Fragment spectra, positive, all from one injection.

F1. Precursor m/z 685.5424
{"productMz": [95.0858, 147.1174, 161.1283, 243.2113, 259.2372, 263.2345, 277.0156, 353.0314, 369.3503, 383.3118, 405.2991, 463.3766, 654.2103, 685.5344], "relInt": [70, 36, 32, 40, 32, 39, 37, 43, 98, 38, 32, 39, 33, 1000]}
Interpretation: Fragments with one fitting formula: 161.1283 C7H17N2O2+, 147.1174 C11H15+, 95.0858 C7H11+. No formula scored well. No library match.

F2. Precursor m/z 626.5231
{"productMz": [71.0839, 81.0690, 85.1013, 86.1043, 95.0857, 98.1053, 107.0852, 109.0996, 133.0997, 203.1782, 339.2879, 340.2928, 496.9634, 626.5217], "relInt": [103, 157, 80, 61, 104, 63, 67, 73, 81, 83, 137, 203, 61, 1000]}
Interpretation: Fragments with one fitting formula: 107.0852 C8H11+, 95.0857 C7H11+, 85.1013 C6H13+, 81.0690 C6H9+. No formula scored well. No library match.

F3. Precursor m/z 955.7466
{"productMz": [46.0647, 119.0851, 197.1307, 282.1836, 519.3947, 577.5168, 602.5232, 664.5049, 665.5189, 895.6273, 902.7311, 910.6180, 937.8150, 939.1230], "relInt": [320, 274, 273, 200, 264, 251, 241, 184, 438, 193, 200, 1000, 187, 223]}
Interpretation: Fragments with one fitting formula: 119.0851 C9H11+, 46.0647 C2H8N+. No formula scored well. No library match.

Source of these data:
Species: Homo sapiens
MS platform: 6545 Q-TOF LC/MS
Study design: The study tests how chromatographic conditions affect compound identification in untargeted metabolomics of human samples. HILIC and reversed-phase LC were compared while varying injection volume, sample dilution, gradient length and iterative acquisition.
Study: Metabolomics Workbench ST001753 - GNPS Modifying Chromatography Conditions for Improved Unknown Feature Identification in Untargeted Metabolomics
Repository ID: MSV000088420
